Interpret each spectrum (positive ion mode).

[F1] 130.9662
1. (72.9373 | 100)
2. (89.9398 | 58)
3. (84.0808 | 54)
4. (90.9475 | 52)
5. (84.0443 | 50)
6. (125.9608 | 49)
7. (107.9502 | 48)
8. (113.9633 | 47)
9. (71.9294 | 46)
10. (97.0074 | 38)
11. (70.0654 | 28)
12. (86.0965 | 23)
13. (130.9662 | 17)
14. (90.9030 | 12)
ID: Reads as inorganic or metal-containing ion. Retention time: 2.3 min.

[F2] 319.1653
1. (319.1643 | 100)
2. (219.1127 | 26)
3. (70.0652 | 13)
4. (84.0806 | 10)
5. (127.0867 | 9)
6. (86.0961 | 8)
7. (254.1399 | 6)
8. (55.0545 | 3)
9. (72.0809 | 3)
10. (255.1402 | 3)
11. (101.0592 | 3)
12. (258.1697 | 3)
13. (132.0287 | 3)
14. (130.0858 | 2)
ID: Tentative composition C17H23N2O4+. Retention time: 2.3 min.
Peaks:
- 319.1643 C17H23N2O4+ precursor
- 254.1399 C16H18N2O+•
- 219.1127 C12H15N2O2+
- 132.0287 C4H6NO4+
- 130.0858 C6H12NO2+
- 127.0867 C6H11N2O+
- 101.0592 C5H9O2+
- 86.0961 C5H12N+
- 84.0806 C5H10N+
- 72.0809 C4H10N+
- 70.0652 C4H8N+
- 55.0545 C4H7+

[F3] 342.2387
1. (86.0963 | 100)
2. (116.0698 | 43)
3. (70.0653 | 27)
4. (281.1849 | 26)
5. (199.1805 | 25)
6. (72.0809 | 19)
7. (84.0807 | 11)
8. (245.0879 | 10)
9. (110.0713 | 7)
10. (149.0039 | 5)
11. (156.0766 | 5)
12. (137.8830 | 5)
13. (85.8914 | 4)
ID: [M+H]+ of C17H31N3O4; a weak lead is Ile-Ile-Pro, CCC(C)C(N)C(=O)NC(C(=O)N1CCCC1C(=O)O)C(C)CC or something close to it. Likely class: Carboxylic acids and derivatives. Retention time: 2.4 min.
Ranked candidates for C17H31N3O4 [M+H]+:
- 0.24 Ile-Ile-Pro, CCC(C)C(N)C(=O)NC(C(=O)N1CCCC1C(=O)O)C(C)CC
- 0.08 Ile-Leu-Pro, CCC(C)C(N)C(=O)NC(CC(C)C)C(=O)N1CCCC1C(=O)O
- 0.05 Leu-Ile-Pro, CCC(C)C(NC(=O)C(N)CC(C)C)C(=O)N1CCCC1C(=O)O
- 0.05 Leu-Leu-Pro, CC(C)CC(N)C(=O)NC(CC(C)C)C(=O)N1CCCC1C(=O)O
- 0.58 not listed
Peaks:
- 281.1849 C15H25N2O3+
- 199.1805 C11H23N2O+
- 156.0766 C6H10N3O2+
- 116.0698 C5H10NO2+
- 110.0713 C5H8N3+
- 86.0963 C5H12N+
- 84.0807 C5H10N+
- 72.0809 C4H10N+
- 70.0653 C4H8N+

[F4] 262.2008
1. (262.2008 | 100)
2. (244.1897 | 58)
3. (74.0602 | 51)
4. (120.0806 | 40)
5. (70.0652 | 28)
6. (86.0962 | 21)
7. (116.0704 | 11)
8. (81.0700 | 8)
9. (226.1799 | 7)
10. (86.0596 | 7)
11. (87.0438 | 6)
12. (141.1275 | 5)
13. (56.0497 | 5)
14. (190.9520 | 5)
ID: Likely formula C13H27NO4 ([M+H]+, ion C13H28NO4+). Retention time: 2.4 min.
Peaks:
- 262.2008 C13H28NO4+ precursor
- 244.1897 C13H26NO3+
- 226.1799 C13H24NO2+
- 141.1275 C9H17O+
- 120.0806 C8H10N+
- 116.0704 C5H10NO2+
- 87.0438 C4H7O2+
- 86.0962 C5H12N+
- 86.0596 C4H8NO+
- 81.0700 C6H9+
- 74.0602 C3H8NO+
- 70.0652 C4H8N+
- 56.0497 C3H6N+

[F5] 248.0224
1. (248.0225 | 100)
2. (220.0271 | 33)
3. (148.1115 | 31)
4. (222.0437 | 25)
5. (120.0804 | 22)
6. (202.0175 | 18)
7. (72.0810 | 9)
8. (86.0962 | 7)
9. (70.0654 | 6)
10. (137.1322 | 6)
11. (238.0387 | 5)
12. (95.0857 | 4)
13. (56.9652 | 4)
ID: Reads as calcium adduct ion (CaC10H10NO4+). A better scan would help confirm this. Retention time: 2.4 min.

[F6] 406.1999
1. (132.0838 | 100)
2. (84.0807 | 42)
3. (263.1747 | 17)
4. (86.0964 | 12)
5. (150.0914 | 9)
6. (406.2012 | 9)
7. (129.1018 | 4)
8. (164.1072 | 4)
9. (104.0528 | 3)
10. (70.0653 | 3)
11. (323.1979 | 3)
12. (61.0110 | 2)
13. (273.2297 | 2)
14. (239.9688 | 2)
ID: Tentative composition C17H32N3O6S+. Retention time: 2.3 min.
Ranked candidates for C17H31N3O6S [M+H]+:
- 0.13 CSCCC(C(=O)NC(CCC(=O)O)C(=O)NC(C(=O)O)C(C)C)N(C)C (in silico)
- 0.87 not listed
Peaks:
- 406.2012 C17H32N3O6S+ precursor
- 263.1747 C15H23N2O2+
- 150.0914 C9H12NO+
- 132.0838 C6H14NS+
- 129.1018 C6H13N2O+
- 86.0964 C5H12N+
- 84.0807 C5H10N+

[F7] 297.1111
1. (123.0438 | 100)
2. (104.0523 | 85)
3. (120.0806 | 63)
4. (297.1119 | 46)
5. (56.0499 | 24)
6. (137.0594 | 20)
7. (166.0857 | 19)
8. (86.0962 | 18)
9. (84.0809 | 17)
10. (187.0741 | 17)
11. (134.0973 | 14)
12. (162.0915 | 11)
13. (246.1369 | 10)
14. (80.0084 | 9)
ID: Fragments with one fitting formula: 123.0438 C7H7O2+, 120.0806 C8H10N+, 86.0962 C5H12N+, 84.0809 C5H10N+, 56.0499 C3H6N+. Possible markers: 120.0806 (phenylalanine immonium), 86.0962 (leucine or isoleucine immonium), 84.0809 (lysine or pipecolate immonium). No formula scored well. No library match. Retention time: 2.4 min.

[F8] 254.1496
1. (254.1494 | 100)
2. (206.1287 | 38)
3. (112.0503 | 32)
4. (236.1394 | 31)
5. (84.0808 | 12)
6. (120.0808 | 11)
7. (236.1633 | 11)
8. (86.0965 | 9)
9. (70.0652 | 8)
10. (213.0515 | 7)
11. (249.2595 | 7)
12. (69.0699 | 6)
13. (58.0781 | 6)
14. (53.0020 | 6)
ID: Tentative composition C12H20N3O3+. Retention time: 2.3 min.
Peaks:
- 254.1494 C12H20N3O3+ precursor
- 236.1394 C12H18N3O2+
- 206.1287 C11H16N3O+
- 120.0808 C8H10N+
- 112.0503 C4H6N3O+
- 86.0965 C5H12N+
- 84.0808 C5H10N+
- 70.0652 C4H8N+
- 69.0699 C5H9+
- 53.0020 C3HO+

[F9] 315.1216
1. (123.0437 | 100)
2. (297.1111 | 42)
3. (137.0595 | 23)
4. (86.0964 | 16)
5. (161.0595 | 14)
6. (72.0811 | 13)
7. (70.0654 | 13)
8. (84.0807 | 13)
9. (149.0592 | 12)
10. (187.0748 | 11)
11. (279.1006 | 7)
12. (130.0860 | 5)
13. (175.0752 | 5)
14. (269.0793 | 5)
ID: Losses from the precursor: H2O to 297.1111. Fragments with one fitting formula: 130.0860 C6H12NO2+, 123.0437 C7H7O2+, 86.0964 C5H12N+, 84.0807 C5H10N+, 72.0811 C4H10N+, 70.0654 C4H8N+. Possible markers: 86.0964 (leucine or isoleucine immonium). No formula scored well. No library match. Retention time: 2.4 min.

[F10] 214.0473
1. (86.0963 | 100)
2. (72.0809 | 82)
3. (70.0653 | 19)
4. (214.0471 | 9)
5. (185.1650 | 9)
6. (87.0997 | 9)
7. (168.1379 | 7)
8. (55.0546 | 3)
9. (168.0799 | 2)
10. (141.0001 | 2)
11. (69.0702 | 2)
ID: Fragments with one fitting formula: 72.0809 C4H10N+, 70.0653 C4H8N+. Possible markers: 70.0653 (proline immonium). Tentative formulas, best first: C5H13NO6P+ (score 0.43, explains 68%). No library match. Retention time: 2.3 min.

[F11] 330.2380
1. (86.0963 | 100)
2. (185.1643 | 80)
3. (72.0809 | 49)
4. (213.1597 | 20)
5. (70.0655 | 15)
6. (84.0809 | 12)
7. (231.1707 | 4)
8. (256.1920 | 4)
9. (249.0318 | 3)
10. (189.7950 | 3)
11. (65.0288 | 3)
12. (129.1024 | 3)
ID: Likely formula C16H31N3O4 ([M+H]+, ion C16H32N3O4+). Retention time: 2.3 min.
Ranked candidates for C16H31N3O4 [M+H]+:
- 0.11 Leu-Val-Val, CC(C)CC(N)C(=O)NC(C(=O)NC(C(=O)O)C(C)C)C(C)C
- 0.05 Ile-Val-Val, CCC(C)C(N)C(=O)NC(C(=O)NC(C(=O)O)C(C)C)C(C)C
- 0.05 Val-Ile-Val, CCC(C)C(NC(=O)C(N)C(C)C)C(=O)NC(C(=O)O)C(C)C
- 0.03 Val-Leu-Val, CC(C)CC(NC(=O)C(N)C(C)C)C(=O)NC(C(=O)O)C(C)C
- 0.76 not listed
Peaks:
- 231.1707 C11H23N2O3+
- 213.1597 C11H21N2O2+
- 185.1643 C10H21N2O+
- 86.0963 C5H12N+
- 84.0809 C5H10N+
- 72.0809 C4H10N+
- 70.0655 C4H8N+

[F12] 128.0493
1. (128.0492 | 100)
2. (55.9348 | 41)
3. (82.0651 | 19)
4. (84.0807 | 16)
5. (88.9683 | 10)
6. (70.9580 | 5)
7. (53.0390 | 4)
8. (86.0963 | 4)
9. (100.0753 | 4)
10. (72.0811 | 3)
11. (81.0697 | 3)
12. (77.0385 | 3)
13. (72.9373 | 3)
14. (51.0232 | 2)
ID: Composition C9H6N+; not identified further. Another ion of the same compound would help confirm this. Retention time: 2.3 min.

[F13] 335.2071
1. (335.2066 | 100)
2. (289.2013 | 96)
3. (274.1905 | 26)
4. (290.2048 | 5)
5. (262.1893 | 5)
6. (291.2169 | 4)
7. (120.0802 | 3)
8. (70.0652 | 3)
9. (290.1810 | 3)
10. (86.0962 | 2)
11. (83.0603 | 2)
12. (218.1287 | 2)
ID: Losses from the precursor: CH2O2 to 289.2013. Tentative formulas, best first: C17H27N4O3+ (score 0.89, explains 77%). The first would be C17H26N4O3 as [M+H]+. If C17H27N4O3+: fragment formulas: 291.2169 C16H27N4O+, 289.2013 C16H25N4O+, 274.1905 C16H24N3O+. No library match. Retention time: 2.3 min.

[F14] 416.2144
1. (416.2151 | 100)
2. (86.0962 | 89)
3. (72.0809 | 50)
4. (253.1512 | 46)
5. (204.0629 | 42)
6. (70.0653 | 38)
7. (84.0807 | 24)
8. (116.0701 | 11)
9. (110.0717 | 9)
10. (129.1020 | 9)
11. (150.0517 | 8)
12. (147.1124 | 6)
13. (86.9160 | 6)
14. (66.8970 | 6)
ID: [M+Na]+ of C20H31N3O5; a weak lead is Leu-Val-Tyr, CC(C)CC(N)C(=O)NC(C(=O)NC(Cc1ccc(O)cc1)C(=O)O)C(C)C or something close to it. Likely class: Polypeptides. Another ion of the same compound would help confirm this. Retention time: 2.4 min.
Peaks:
- 416.2151 C20H31N3NaO5+ precursor
- 253.1512 C11H22N2NaO3+
- 204.0629 C9H11NNaO3+
- 150.0517 C6H9NNaO2+
- 147.1124 C6H15N2O2+
- 129.1020 C6H13N2O+
- 116.0701 C5H10NO2+
- 110.0717 C5H8N3+
- 86.0962 C5H12N+
- 84.0807 C5H10N+
- 72.0809 C4H10N+
- 70.0653 C4H8N+

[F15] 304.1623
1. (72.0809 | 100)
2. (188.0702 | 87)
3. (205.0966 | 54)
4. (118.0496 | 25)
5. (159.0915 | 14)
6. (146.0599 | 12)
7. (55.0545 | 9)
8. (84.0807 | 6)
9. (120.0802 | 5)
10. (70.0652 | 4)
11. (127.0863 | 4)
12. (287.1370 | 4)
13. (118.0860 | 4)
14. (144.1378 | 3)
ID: Fragments with one fitting formula: 120.0802 C8H10N+, 118.0496 C4H8NO3+, 84.0807 C5H10N+, 72.0809 C4H10N+, 55.0545 C4H7+. Tentative formulas, best first: C14H23N3NaO3+ (score 0.11, explains 92%). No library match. Retention time: 2.4 min.

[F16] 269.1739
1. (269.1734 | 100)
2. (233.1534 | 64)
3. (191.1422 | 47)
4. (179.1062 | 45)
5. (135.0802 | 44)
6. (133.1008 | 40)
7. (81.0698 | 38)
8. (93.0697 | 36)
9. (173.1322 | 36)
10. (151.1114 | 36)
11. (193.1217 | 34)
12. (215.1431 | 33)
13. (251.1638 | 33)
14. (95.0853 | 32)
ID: Losses from the precursor: H2O to 251.1638, 2 H2O to 233.1534, 3 H2O to 215.1431. Fragments with one fitting formula: 151.1114 C10H15O+, 135.0802 C9H11O+, 133.1008 C10H13+, 95.0853 C7H11+, 93.0697 C7H9+, 81.0698 C6H9+. No formula scored well. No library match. Retention time: 2.3 min.

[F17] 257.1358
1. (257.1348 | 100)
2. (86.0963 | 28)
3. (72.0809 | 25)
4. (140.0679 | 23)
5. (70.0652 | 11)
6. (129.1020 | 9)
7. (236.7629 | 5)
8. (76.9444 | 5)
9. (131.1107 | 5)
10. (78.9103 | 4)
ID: Tentative composition C16H18NO2+. What was isolated is the M+1 isotope of that ion. Retention time: 2.3 min.

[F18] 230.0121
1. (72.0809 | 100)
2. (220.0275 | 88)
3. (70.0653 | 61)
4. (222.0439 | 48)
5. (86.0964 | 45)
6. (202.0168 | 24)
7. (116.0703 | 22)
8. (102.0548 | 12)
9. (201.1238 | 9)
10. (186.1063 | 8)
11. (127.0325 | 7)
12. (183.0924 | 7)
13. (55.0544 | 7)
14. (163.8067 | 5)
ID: Losses from the precursor: CO to 202.0168. Fragments with one fitting formula: 55.0544 C4H7+. No formula scored well. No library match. Retention time: 2.4 min.

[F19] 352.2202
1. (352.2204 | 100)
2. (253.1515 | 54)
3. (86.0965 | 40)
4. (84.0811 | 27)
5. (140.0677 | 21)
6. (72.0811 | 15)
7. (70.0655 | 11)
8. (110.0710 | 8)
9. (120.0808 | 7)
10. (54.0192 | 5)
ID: Likely formula C16H31N3O4 ([M+Na]+, ion C16H31N3NaO4+). Retention time: 2.3 min.
Ranked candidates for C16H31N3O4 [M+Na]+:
- 0.13 Val-Ile-Val, CCC(C)C(NC(=O)C(N)C(C)C)C(=O)NC(C(=O)O)C(C)C
- 0.09 Ile-Val-Val, CCC(C)C(N)C(=O)NC(C(=O)NC(C(=O)O)C(C)C)C(C)C
- 0.04 Val-Leu-Val, CC(C)CC(NC(=O)C(N)C(C)C)C(=O)NC(C(=O)O)C(C)C
- 0.74 not listed
Peaks:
- 352.2204 C16H31N3NaO4+ precursor
- 253.1515 C11H22N2NaO3+
- 140.0677 C5H11NNaO2+
- 120.0808 C8H10N+
- 110.0710 C5H8N3+
- 86.0965 C5H12N+
- 84.0811 C5H10N+
- 72.0811 C4H10N+
- 70.0655 C4H8N+

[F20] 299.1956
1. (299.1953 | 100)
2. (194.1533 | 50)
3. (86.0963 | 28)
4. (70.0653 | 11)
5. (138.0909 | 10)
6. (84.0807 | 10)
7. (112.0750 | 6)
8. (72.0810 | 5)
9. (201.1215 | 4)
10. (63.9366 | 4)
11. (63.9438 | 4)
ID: Tentative composition C15H27N2O4+. Retention time: 2.2 min.
Peaks:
- 299.1953 C15H27N2O4+ precursor
- 194.1533 C12H20NO+
- 138.0909 C8H12NO+
- 112.0750 C6H10NO+
- 86.0963 C5H12N+
- 84.0807 C5H10N+
- 72.0810 C4H10N+
- 70.0653 C4H8N+

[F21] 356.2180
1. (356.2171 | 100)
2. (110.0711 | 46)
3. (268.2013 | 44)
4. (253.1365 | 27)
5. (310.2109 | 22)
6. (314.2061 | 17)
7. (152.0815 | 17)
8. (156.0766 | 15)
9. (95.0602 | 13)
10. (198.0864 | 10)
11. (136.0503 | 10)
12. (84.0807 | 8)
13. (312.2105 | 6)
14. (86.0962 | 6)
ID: Tentative composition C17H30N3O5+. Retention time: 2.4 min.
Ranked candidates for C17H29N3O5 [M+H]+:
- 0.41 N(alpha)-acetyl-N(tele)-(1,4-dihydroxynonan-3-yl)-histidine, CCCCCC(O)C(CCO)n1cnc(CC(NC(C)=O)C(=O)O)c1
- 0.59 not listed
Peaks:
- 356.2171 C17H30N3O5+ precursor
- 314.2061 C15H28N3O4+
- 310.2109 C16H28N3O3+
- 268.2013 C14H26N3O2+
- 198.0864 C8H12N3O3+
- 156.0766 C6H10N3O2+
- 152.0815 C7H10N3O+
- 136.0503 C6H6N3O+
- 110.0711 C5H8N3+
- 95.0602 C5H7N2+
- 86.0962 C5H12N+
- 84.0807 C5H10N+

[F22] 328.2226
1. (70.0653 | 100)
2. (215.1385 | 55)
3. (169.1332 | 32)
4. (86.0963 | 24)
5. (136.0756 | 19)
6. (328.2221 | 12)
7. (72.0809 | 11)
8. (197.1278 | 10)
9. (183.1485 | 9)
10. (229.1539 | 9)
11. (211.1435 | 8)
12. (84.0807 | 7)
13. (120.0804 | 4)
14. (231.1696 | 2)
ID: [M+H]+ of C16H29N3O4; a weak lead is Ile-Pro-Val, CCC(C)C(N)C(=O)N1CCCC1C(=O)NC(C(=O)O)C(C)C or something close to it. Retention time: 2.4 min.
Peaks:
- 328.2221 C16H30N3O4+ precursor
- 229.1539 C11H21N2O3+
- 215.1385 C10H19N2O3+
- 211.1435 C11H19N2O2+
- 197.1278 C10H17N2O2+
- 183.1485 C10H19N2O+
- 169.1332 C9H17N2O+
- 136.0756 C8H10NO+
- 86.0963 C5H12N+
- 84.0807 C5H10N+
- 72.0809 C4H10N+
- 70.0653 C4H8N+

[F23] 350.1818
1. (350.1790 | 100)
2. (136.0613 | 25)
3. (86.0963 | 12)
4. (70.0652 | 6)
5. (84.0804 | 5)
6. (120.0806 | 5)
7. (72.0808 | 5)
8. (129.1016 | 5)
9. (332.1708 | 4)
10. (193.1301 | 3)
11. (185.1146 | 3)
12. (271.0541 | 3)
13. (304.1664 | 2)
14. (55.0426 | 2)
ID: Losses from the precursor: H2O to 332.1708. Fragments with one fitting formula: 136.0613 C5H6N5+, 129.1016 C6H13N2O+, 120.0806 C8H10N+, 86.0963 C5H12N+, 84.0804 C5H10N+, 72.0808 C4H10N+, 70.0652 C4H8N+. Possible markers: 136.0613 (protonated adenine), 120.0806 (phenylalanine immonium), 86.0963 (leucine or isoleucine immonium). Tentative formulas, best first: C16H24N5O4+ (score 0.12, explains 79%). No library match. Retention time: 2.4 min.

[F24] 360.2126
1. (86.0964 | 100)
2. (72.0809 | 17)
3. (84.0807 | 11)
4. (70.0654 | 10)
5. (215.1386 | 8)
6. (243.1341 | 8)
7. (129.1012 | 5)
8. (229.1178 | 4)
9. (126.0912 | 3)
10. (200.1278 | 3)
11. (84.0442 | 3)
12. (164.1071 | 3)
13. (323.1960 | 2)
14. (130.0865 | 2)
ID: [M+H]+ of C16H29N3O6; a weak lead is Glu-Val-Ile, CCC(C)C(NC(=O)C(NC(=O)C(N)CCC(=O)O)C(C)C)C(=O)O or something close to it. Likely class: Carboxylic acids and derivatives. Retention time: 2.3 min.
Peaks:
- 243.1341 C11H19N2O4+
- 215.1386 C10H19N2O3+
- 129.1012 C6H13N2O+
- 86.0964 C5H12N+
- 84.0807 C5H10N+
- 72.0809 C4H10N+
- 70.0654 C4H8N+

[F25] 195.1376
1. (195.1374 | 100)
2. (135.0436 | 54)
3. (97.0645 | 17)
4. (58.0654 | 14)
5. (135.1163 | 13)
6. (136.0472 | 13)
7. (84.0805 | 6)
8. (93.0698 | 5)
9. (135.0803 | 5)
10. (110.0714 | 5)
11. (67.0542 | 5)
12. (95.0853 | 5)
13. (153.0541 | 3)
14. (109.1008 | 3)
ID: Losses from the precursor: C2H4O2 to 135.1163. Fragments with one fitting formula: 135.1163 C10H15+, 135.0803 C9H11O+, 109.1008 C8H13+, 97.0645 C6H9O+, 95.0853 C7H11+, 93.0698 C7H9+, 67.0542 C5H7+, 58.0654 C3H8N+. No formula scored well. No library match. Retention time: 2.4 min.

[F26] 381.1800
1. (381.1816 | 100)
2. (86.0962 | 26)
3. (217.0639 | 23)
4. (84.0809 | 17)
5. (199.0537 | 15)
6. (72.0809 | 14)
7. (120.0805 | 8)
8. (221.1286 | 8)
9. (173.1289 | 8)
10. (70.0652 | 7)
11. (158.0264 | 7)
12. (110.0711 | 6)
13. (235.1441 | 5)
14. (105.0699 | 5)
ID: Tentative composition C22H25N2O4+. A better scan would help confirm this. Retention time: 2.3 min.
Ranked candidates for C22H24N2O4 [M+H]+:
- 0.08 CCOc1ccccc1C1NC(=O)NC(c2ccccc2)=C1C(=O)OC(C)C
- 0.03 CC12CCC3c4ccc(O)c(NC(=O)c5ccno5)c4CCC3C1CCC2=O
- 0.03 CC12CCC3c4cc(NC(=O)c5ccno5)c(O)cc4CCC3C1CCC2=O
- 0.86 not listed
Peaks:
- 381.1816 C22H25N2O4+ precursor
- 235.1441 C13H19N2O2+
- 221.1286 C12H17N2O2+
- 217.0639 C16H9O+
- 173.1289 C8H17N2O2+
- 120.0805 C8H10N+
- 105.0699 C8H9+
- 86.0962 C5H12N+
- 84.0809 C5H10N+
- 72.0809 C4H10N+
- 70.0652 C4H8N+

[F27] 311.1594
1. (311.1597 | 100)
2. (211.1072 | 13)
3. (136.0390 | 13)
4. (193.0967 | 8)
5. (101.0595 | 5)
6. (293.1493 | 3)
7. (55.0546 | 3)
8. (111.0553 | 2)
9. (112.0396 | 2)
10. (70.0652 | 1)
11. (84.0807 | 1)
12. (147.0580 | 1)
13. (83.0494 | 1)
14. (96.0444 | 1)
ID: Tentative composition C15H23N2O5+. A better scan would help confirm this. Retention time: 2.3 min.
Peaks:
- 311.1597 C15H23N2O5+ precursor
- 293.1493 C15H21N2O4+
- 211.1072 C10H15N2O3+
- 193.0967 C10H13N2O2+
- 136.0390 C7H6NO2+
- 112.0396 C5H6NO2+
- 111.0553 C5H7N2O+
- 101.0595 C5H9O2+
- 96.0444 C5H6NO+
- 84.0807 C5H10N+
- 83.0494 C5H7O+
- 70.0652 C4H8N+
- 55.0546 C4H7+

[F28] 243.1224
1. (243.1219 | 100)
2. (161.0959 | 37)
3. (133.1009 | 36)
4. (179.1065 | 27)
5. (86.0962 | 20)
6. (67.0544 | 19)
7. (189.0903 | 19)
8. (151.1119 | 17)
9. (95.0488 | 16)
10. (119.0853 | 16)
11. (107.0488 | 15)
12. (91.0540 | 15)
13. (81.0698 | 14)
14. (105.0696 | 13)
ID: Losses from the precursor: 3 H2O to 189.0903, CH2O2 + H2O to 179.1065, C6H10O5 to 81.0698. Fragments with one fitting formula: 151.1119 C10H15O+, 133.1009 C10H13+, 119.0853 C9H11+, 107.0488 C7H7O+, 105.0696 C8H9+, 95.0488 C6H7O+, 91.0540 C7H7+, 86.0962 C5H12N+, 81.0698 C6H9+, 67.0544 C5H7+. Possible markers: 91.0540 (benzyl or tropylium), 86.0962 (leucine or isoleucine immonium). No formula scored well. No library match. Retention time: 2.4 min.

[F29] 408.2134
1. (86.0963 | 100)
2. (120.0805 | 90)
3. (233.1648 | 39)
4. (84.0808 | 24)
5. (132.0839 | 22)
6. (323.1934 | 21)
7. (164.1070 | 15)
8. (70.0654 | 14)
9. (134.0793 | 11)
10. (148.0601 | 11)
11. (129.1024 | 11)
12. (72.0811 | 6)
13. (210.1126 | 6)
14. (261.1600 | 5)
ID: [M+H]+ of C20H29N3O6; a weak lead is Leu-Phe-Glu, CC(C)CC(N)C(=O)NC(Cc1ccccc1)C(=O)NC(CCC(=O)O)C(=O)O or something close to it. Likely class: Polypeptides. Retention time: 2.3 min.
Peaks:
- 261.1600 C15H21N2O2+
- 233.1648 C14H21N2O+
- 210.1126 C11H16NO3+
- 164.1070 C10H14NO+
- 148.0601 C5H10NO4+
- 129.1024 C6H13N2O+
- 120.0805 C8H10N+
- 86.0963 C5H12N+
- 84.0808 C5H10N+
- 72.0811 C4H10N+
- 70.0654 C4H8N+

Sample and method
Sample origin: Mus musculus
MS platform: Q Exactive
Preparation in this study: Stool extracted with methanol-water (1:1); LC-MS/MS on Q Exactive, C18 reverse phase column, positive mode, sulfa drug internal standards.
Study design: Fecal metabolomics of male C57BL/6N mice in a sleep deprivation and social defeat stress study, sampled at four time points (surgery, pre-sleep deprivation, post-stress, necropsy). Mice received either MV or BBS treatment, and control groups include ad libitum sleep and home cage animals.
This injection: method: C18 reverse phase, positive mode, Q Exactive; time: necropsy; latitude and longitude as deposited: 42.06 N, 87.67 W; treatment: BBS (control); sleep: sleep deprivation; material: stool; strain: C57BL/6N; extract: methanol-water (1:1)
Title: ONR Primary - Stool
